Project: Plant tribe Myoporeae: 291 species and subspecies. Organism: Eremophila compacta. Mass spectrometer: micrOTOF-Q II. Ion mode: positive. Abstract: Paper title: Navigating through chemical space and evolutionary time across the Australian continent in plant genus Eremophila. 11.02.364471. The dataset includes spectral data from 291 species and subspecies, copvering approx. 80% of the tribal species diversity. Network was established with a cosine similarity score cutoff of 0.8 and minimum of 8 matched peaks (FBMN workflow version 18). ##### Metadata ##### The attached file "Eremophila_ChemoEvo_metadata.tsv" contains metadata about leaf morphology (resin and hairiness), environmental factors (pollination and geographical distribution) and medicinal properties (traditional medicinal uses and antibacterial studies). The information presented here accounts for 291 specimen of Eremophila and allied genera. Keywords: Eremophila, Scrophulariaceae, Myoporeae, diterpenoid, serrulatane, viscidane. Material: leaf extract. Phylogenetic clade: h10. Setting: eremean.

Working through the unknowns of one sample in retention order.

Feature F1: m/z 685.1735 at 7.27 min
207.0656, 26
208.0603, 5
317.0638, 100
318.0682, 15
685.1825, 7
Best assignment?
C33H33O16+; most likely C33H32O16 as [M+H]+. No structure assigned. A better scan would help confirm this. Estimated probability 0.70.
Peak formulas, by exact mass: 685.1825 = C33H33O16+ precursor; 317.0638 = C16H13O7+; 207.0656 = C11H11O4+

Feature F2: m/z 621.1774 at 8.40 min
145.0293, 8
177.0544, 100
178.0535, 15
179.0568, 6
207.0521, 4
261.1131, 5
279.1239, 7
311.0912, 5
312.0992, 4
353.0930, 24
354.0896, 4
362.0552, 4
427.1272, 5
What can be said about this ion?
Tentative composition C29H33O15+. Estimated probability 0.73.
Peak formulas, by exact mass: 427.1272 = C19H23O11+; 353.0930 = C9H21O14+; 311.0912 = C18H15O5+; 279.1239 = C15H19O5+; 261.1131 = C15H17O4+; 207.0521 = C7H11O7+; 177.0544 = C10H9O3+; 145.0293 = C9H5O2+

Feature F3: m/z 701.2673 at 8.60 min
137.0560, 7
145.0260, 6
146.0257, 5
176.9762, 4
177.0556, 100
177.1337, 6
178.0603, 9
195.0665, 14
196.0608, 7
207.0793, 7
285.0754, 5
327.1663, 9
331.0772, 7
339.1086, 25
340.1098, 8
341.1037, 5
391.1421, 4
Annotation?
Tentative composition C32H45O17+. Estimated probability 0.60.
Peak formulas, by exact mass: 339.1086 = C16H19O8+; 327.1663 = C13H27O9+; 285.0754 = C16H13O5+; 207.0793 = C15H11O+; 195.0665 = C10H11O4+; 177.0556 = C10H9O3+

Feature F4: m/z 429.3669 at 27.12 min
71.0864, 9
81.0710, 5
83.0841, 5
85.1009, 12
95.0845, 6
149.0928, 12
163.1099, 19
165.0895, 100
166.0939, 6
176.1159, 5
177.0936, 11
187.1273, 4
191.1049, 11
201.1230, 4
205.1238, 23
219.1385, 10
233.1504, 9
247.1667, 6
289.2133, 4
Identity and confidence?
Tentative composition C29H49O2+. A better scan would help confirm this. Estimated probability 0.89.
Candidates for C29H48O2 [M+H]+, with the chance of each: 22% Cc1c(C)c2c(c(C)c1O)C=CC(C)(CCCC(C)CCCC(C)CCCC(C)C)O2; 3% C=C(C)C(CCC(C)CCCC(C)C)CCC1(C)CCc2c(C)c(O)c(C)c(C)c2O1; 75% not listed
Peak formulas, by exact mass: 289.2133 = C19H29O2+; 247.1667 = C16H23O2+; 219.1385 = C14H19O2+; 205.1238 = C13H17O2+; 191.1049 = C12H15O2+; 165.0895 = C10H13O2+; 163.1099 = C11H15O+; 95.0845 = C7H11+; 85.1009 = C6H13+; 83.0841 = C6H11+; 81.0710 = C6H9+; 71.0864 = C5H11+
